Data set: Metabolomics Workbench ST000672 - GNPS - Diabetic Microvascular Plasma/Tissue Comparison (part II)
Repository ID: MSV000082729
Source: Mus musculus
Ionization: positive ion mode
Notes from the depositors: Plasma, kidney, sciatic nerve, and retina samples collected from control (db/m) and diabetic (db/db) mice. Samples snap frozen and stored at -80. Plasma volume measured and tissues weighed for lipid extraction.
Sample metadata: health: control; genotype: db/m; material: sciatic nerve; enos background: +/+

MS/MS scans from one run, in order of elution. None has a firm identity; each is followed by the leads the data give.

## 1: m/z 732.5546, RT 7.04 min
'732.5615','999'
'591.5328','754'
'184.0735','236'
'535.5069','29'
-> Ranked ion formulas (unconfirmed): C47H74NO5+ (score 0.20, explains 95%). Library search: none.

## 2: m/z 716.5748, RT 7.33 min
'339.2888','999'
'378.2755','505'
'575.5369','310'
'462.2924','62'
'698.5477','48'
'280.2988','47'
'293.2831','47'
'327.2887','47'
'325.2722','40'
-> Ranked ion formulas (unconfirmed): C44H78NO6+ (score 0.13, explains 95%). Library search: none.

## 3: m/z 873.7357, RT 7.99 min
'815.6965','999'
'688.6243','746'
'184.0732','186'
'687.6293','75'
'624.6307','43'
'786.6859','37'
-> Tentatively the lipid PC O-42:2 (C50H98NO7P, [M+NH4]+). (p = 0.64)

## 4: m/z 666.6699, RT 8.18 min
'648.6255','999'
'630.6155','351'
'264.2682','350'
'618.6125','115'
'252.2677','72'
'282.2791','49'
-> Likely inorganic or metal-containing ion. (p = 0.80)

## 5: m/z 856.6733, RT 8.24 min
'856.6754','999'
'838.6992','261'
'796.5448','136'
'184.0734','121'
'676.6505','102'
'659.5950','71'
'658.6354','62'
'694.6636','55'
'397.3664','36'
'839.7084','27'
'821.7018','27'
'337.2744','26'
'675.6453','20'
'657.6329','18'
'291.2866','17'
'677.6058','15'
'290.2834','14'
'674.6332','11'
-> Tentative composition C49H95NO8P+. This scan alone may not settle the call. (p = 0.71)

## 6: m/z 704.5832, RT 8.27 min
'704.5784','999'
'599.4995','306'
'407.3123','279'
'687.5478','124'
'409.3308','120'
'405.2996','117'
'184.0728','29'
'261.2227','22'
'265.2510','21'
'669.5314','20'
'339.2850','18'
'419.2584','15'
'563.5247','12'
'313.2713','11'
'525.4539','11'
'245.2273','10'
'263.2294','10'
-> Main product ions: 599.4995 C39H67O4+, 409.3308 C25H45O4+, 405.2996 C25H41O4+, 265.2510 C18H33O+, 261.2227 C18H29O+. Likely formula C43H74O6 ([M+NH4]+, ion C43H78NO6+). (p = 0.97)

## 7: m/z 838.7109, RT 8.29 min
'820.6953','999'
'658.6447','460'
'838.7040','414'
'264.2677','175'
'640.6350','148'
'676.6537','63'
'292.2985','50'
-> The ion is C50H96NO8+.

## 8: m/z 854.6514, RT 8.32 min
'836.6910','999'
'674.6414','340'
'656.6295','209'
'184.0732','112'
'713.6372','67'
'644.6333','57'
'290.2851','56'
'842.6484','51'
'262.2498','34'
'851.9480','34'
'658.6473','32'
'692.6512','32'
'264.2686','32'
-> Tentative composition C52H88NO8+. This ion alone may not settle the call.

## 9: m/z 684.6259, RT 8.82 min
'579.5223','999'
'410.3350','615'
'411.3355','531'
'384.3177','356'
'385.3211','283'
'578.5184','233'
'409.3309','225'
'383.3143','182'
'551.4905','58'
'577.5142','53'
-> Tentative composition C43H83NNaO3+. This ion alone may not settle the call. Some main peaks are unassigned, so the spectrum may be mixed.

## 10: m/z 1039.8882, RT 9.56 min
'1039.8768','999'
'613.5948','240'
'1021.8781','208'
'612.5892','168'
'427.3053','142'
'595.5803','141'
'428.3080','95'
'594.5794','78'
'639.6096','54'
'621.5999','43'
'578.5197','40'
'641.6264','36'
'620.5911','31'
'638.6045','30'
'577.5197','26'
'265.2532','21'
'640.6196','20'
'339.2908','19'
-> Neutral losses: H2O to 1021.8781. Likely formula C62H119NO10 ([M+H]+, ion C62H120NO10+). The selected precursor is its M+1 isotope peak. (p = 0.74)

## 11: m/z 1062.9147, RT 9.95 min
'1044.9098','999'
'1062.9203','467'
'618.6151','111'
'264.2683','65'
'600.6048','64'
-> Neutral losses: H2O to 1044.9098. Probably HexCer 59:3;O3, C65H123NO9, as [M+H]+. This scan alone may not settle the call. (p = 0.72)

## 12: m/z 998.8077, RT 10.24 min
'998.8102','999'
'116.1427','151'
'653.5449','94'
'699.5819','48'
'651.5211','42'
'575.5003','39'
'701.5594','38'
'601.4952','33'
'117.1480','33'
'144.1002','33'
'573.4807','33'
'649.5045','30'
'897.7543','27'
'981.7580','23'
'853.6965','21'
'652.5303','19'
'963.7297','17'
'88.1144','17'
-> Fragment formulas: 652.5303 C42H70NO4+, 601.4952 C42H65O2+, 575.5003 C37H67O4+. Tentative composition C65H108NO6+. (p = 0.76)

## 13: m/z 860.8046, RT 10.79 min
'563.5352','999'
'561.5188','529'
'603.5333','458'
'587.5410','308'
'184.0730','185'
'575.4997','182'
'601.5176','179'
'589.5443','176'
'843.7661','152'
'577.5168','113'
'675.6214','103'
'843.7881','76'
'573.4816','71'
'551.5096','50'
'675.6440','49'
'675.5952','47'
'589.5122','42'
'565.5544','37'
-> The ion is C55H106NO5+. This scan alone may not settle the call.

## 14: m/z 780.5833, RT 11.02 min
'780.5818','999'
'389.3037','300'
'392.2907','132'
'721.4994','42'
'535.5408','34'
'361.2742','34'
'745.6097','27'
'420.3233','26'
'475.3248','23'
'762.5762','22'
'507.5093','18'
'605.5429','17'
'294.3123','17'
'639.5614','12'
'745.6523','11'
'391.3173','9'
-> Formula: undetermined. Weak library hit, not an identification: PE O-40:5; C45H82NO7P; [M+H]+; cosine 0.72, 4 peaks.

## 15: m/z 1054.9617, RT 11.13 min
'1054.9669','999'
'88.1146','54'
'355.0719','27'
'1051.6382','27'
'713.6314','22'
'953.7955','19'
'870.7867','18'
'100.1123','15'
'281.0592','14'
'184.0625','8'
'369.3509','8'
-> Tentative composition C68H128NO6+. This scan alone may not settle the call.
